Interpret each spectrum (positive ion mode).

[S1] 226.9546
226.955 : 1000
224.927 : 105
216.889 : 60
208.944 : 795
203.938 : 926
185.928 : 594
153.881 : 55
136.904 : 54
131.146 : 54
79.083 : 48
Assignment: Reads as inorganic or metal-containing ion. tR 0.1 min.

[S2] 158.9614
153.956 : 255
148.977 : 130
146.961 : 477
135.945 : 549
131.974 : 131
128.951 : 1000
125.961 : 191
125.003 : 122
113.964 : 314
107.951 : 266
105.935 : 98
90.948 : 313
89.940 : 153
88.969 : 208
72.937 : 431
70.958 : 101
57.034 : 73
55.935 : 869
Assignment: Reads as inorganic or metal-containing ion. tR 0.1 min.

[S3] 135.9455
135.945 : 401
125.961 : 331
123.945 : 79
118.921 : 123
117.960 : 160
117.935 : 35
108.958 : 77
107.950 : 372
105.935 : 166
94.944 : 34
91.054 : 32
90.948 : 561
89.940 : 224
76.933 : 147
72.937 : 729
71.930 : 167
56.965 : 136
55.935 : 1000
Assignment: Reads as inorganic or metal-containing ion. tR 0.2 min.

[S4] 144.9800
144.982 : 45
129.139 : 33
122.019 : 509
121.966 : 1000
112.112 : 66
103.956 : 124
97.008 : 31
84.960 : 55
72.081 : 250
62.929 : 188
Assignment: Reads as inorganic or metal-containing ion. tR 0.2 min.

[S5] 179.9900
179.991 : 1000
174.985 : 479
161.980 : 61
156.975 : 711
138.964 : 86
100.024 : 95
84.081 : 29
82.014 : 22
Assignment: Reads as inorganic or metal-containing ion. tR 0.2 min.

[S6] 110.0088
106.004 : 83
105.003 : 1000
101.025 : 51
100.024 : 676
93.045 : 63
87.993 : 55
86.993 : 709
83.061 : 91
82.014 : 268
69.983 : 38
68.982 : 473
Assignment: Probably not a sample metabolite as such: magnesium adduct ion, MgC3H4NO2+. tR 0.2 min.

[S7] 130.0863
130.086 : 332 = precursor
113.115 : 50
112.112 : 316
89.940 : 36
85.084 : 41
84.081 : 1000 = C5H10N+ (CH2O2 lost)
84.045 : 79 = C4H6NO+ (C2H6O lost)
58.066 : 38
Assignment: [M+H]+ of C6H11NO2; best candidate, uncertain: Pipecolic acid, O=C(O)C1CCCCN1. Likely class: Carboxylic acids and derivatives. tR 0.2 min.
Ranked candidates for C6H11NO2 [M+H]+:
- Pipecolic acid, O=C(O)C1CCCCN1, p=60%
- none of these, p=40%

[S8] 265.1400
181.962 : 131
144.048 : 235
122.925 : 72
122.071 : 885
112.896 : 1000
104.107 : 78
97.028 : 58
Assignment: Small ions: 122.071 C6H8N3+, 104.107 C5H14NO+, 97.028 C5H5O2+. tR 0.2 min.

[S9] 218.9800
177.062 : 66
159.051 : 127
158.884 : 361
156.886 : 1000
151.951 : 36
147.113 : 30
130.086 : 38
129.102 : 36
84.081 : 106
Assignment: Reads as inorganic or metal-containing ion. This scan alone may not settle the call. tR 0.2 min.

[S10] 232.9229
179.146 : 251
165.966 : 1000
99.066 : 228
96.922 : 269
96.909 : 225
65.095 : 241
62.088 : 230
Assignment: Reads as inorganic or metal-containing ion. This scan alone may not settle the call. tR 0.2 min.

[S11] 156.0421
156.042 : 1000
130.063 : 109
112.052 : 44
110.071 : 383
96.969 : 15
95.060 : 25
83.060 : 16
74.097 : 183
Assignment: Reads as inorganic or metal-containing ion. This scan alone may not settle the call. tR 0.2 min.

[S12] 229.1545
229.155 : 1000 = precursor
207.028 : 11
186.106 : 98
184.013 : 12
183.150 : 198 = C10H19N2O+ (CH2O2 lost)
168.964 : 20
166.002 : 12
142.086 : 105 = C7H12NO2+ (C4H9NO lost)
127.032 : 160
124.076 : 12 = C7H10NO+
116.071 : 40 = C5H10NO2+
114.066 : 73
94.930 : 12
84.081 : 18 = C5H10N+
72.081 : 15 = C4H10N+
70.065 : 170 = C4H8N+
60.081 : 82 = C3H10N+
58.066 : 18 = C3H8N+
Assignment: Ion C11H21N2O3+, likely [M+H]+ of C11H20N2O3; structure open. Likely class: Carboxylic acids and derivatives. This scan alone may not settle the call. tR 0.2 min.

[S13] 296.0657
296.066 : 241 = precursor
236.993 : 251 = C5H11KO6P+ (C3H9N lost)
105.110 : 31
104.107 : 1000 = C5H14NO+ choline
86.097 : 162 = C5H12N+
Assignment: Likely Glycero-3-phosphocholine, C[N+](C)(C)CCOP(=O)([O-])OCC(O)CO (C8H20NO6P, [M+K]+). tR 0.3 min.
Ranked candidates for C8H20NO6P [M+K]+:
- Glycero-3-phosphocholine, C[N+](C)(C)CCOP(=O)([O-])OCC(O)CO, p=87%
- none of these, p=13%

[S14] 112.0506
112.051 : 1000 = precursor
96.008 : 8
95.060 : 41
95.024 : 121 = C4H3N2O+ (NH3 lost)
94.040 : 14 = C4H4N3+ (H2O lost)
84.081 : 44
83.061 : 5
70.942 : 6
70.065 : 12
70.029 : 13 = C3H4NO+ (CH2N2 lost)
69.045 : 40 = C3H5N2+ (HNCO lost)
Assignment: [M+H]+ of C4H5N3O; best candidate, uncertain: Cytosine, N=c1ccnc(O)[nH]1. Likely class: Diazines. tR 0.3 min.
Ranked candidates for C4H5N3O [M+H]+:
- Cytosine, N=c1ccnc(O)[nH]1, p=70%
- Isocytosine, Nc1nc(=O)cc[nH]1, p=4%
- none of these, p=26%

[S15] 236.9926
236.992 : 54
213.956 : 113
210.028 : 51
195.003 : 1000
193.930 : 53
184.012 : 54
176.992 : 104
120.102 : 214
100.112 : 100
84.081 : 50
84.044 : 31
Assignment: Not annotated. tR 0.3 min.

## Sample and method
Species: Mus musculus
Instrument: Q Exactive
Preparation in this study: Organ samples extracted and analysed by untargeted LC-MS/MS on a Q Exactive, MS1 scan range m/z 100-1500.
Sex: female
Study: ABX 3D Mouse Plates 22-28
